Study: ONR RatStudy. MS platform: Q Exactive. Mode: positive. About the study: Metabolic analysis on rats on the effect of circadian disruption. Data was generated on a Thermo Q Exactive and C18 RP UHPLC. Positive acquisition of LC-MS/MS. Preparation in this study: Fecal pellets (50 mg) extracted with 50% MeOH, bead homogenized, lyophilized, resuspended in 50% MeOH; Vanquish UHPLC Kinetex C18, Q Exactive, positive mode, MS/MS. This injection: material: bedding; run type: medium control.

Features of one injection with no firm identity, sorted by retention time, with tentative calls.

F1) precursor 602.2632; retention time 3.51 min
BIG PEAKS (> 40 %): 191.071 [C11H11O3+]; 151.039 [C8H7O3+]
MID-SIZE PEAKS (10–40 %): 387.144 [C21H23O7+]; 263.092 [C14H15O5+]; 192.074; 181.050 [C9H9O4+]; 179.071 [C10H11O3+]; 137.060 [C8H9O2+]; 131.049 [C9H7O+]
SMALL PEAKS (≤ 10 %): 388.148; 356.122; 355.118 [C20H19O6+]; 235.096 [C13H15O4+]; 209.081 [C11H13O4+]; 203.070 [C12H11O3+]; 175.076 [C11H11O2+]; 167.070 [C9H11O3+]; 165.055 [C9H9O3+]; 163.076 [C10H11O2+]; 153.055 [C8H9O3+]; 152.042; 147.044 [C9H7O2+]
Annotation: Tentatively COc1ccc(C2OCC3C(c4cc(OC)c(OC(CO)C(O)c5ccc(O)c(OC)c5)c(OC)c4)OCC23)cc1O or a related isomer (C31H36O11, [M+NH4]+).

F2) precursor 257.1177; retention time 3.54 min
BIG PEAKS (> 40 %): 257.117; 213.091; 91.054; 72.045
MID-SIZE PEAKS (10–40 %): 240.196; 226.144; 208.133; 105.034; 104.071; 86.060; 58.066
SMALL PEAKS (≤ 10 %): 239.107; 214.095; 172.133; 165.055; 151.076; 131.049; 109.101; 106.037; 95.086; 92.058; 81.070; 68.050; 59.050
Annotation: Likely formula C16H16O3 ([M+H]+, ion C16H17O3+).

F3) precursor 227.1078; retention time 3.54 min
BIG PEAKS (> 40 %): 227.107 [C15H15O2+ precursor]; 167.071; 149.060 [C9H9O2+]; 117.070 [C9H9+]
MID-SIZE PEAKS (10–40 %): 177.055; 170.078; 167.086 [C13H11+]; 121.065 [C8H9O+]; 91.054 [C7H7+]
SMALL PEAKS (≤ 10 %): 212.084 [C14H12O2+•]; 209.079; 195.081 [C14H11O+]; 182.087; 179.084; 163.940; 161.970; 143.086 [C11H11+]; 137.060 [C8H9O2+]; 135.044 [C8H7O2+]; 131.086 [C10H11+]; 129.070 [C10H9+]; 123.044 [C7H7O2+]; 115.054 [C9H7+]; 107.049 [C7H7O+]; 105.070 [C8H9+]; 103.054 [C8H7+]; 97.992; 56.965
Annotation: Ion formula probably C15H15O2+. This scan alone may not settle the call.

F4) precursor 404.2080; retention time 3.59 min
BIG PEAKS (> 40 %): 167.071 [C9H11O3+]
MID-SIZE PEAKS (10–40 %): 219.065 [C12H11O4+]; 203.070 [C12H11O3+]; 181.050 [C9H9O4+]; 177.055 [C10H9O3+]; 168.074; 167.034 [C8H7O4+]; 161.060 [C10H9O2+]; 153.055 [C8H9O3+]; 151.039 [C8H7O3+]; 137.060 [C8H9O2+]; 121.065 [C8H9O+]; 107.049 [C7H7O+]
SMALL PEAKS (≤ 10 %): 235.097 [C13H15O4+]; 233.081 [C13H13O4+]; 221.081 [C12H13O4+]; 205.087 [C12H13O3+]; 193.086 [C11H13O3+]; 192.079; 191.070 [C11H11O3+]; 179.071 [C10H11O3+]; 175.076 [C11H11O2+]; 165.055 [C9H9O3+]; 149.060 [C9H9O2+]; 131.050 [C9H7O+]; 121.029 [C7H5O2+]; 95.086 [C7H11+]; 93.070 [C7H9+]
Annotation: Ion formula probably C22H30NO6+.

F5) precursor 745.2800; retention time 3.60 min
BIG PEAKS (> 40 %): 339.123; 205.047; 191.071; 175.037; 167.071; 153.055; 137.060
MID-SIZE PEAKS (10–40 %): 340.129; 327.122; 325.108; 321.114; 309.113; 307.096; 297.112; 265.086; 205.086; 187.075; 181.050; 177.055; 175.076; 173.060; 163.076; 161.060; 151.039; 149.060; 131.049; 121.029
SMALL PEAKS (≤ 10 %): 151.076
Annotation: Formula candidates: C29H50N2O18P+ (score 0.90, explains 100%); C39H46NaO13+ (score 0.08, explains 100%). Assuming C29H50N2O18P+: fragments: 339.123 C20H19O5+, 325.108 C19H17O5+, 309.113 C19H17O4+, 265.086 C17H13O3+, 205.086 C12H13O3+, 205.047 C4H14O7P+, 191.071 C11H11O3+, 187.075 C12H11O2+, 181.050 C9H9O4+, 177.055 C10H9O3+, 175.076 C11H11O2+, 175.037 C3H12O6P+, 173.060 C11H9O2+, 167.071 C9H11O3+, 163.076 C10H11O2+, 161.060 C10H9O2+, 153.055 C8H9O3+, 151.076 C9H11O2+, 151.039 C8H7O3+, 149.060 C9H9O2+, 137.060 C8H9O2+, 131.049 C9H7O+, 121.029 C7H5O2+.

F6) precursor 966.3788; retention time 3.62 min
BIG PEAKS (> 40 %): 167.071 [C9H11O3+]; 137.060 [C8H9O2+]; 121.029 [C7H5O2+]
MID-SIZE PEAKS (10–40 %): 417.153 [C22H25O8+]; 416.145 [C32H18N+]; 415.139 [C22H23O8+]; 383.149 [C22H23O6+]; 315.122 [C18H19O5+]; 309.112 [C19H17O4+]; 297.111 [C18H17O4+]; 263.091 [C14H15O5+]; 245.081 [C14H13O4+]; 235.097 [C13H15O4+]; 234.087; 233.081 [C13H13O4+]; 219.066 [C12H11O4+]; 203.070 [C12H11O3+]; 195.065 [C10H11O4+]; 191.070 [C11H11O3+]; 181.050 [C9H9O4+]; 179.031; 175.075 [C11H11O2+]; 161.061 [C10H9O2+]; 151.076 [C9H11O2+]; 147.044 [C9H7O2+]; 133.028 [C8H5O2+]; 107.049 [C7H7O+]; 105.034 [C7H5O+]
Annotation: Ion formula probably C49H60NO19+.

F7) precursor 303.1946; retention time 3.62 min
BIG PEAKS (> 40 %): 303.195 [C19H27O3+ precursor]; 171.081 [C12H11O+]; 167.034; 137.060 [C8H9O2+]
MID-SIZE PEAKS (10–40 %): 285.185 [C19H25O2+]; 267.175 [C19H23O+]; 257.190 [C18H25O+]; 257.081; 229.122 [C15H17O2+]; 229.087; 227.143 [C16H19O+]; 163.039 [C9H7O3+]; 107.049 [C7H7O+]; 105.034 [C7H5O+]; 85.065 [C5H9O+]; 59.050 [C3H7O+]
SMALL PEAKS (≤ 10 %): 286.188; 209.044; 181.051; 175.112 [C12H15O+]; 172.084; 168.038; 165.055 [C9H9O3+]; 151.076 [C9H11O2+]; 138.063; 109.101 [C8H13+]; 95.086 [C7H11+]; 93.070 [C7H9+]
Annotation: Likely formula C19H26O3 ([M+H]+, ion C19H27O3+). This scan alone may not settle the call.

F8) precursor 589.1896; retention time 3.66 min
BIG PEAKS (> 40 %): 589.192 [C27H34NaO13+ precursor]; 427.136 [C21H24NaO8+]; 137.060 [C8H9O2+]
MID-SIZE PEAKS (10–40 %): 428.144 [C21H25NaO8+•]; 395.109 [C20H20NaO7+]
SMALL PEAKS (≤ 10 %): 352.321; 219.102 [C13H15O3+]; 194.148; 181.086 [C10H13O3+]; 179.071 [C10H11O3+]; 167.071 [C9H11O3+]; 161.060 [C10H9O2+]; 138.064; 131.050 [C9H7O+]; 121.029 [C7H5O2+]; 107.086 [C8H11+]; 107.050 [C7H7O+]; 105.034 [C7H5O+]; 89.060 [C4H9O2+]
Annotation: Ion formula probably C27H34NaO13+.
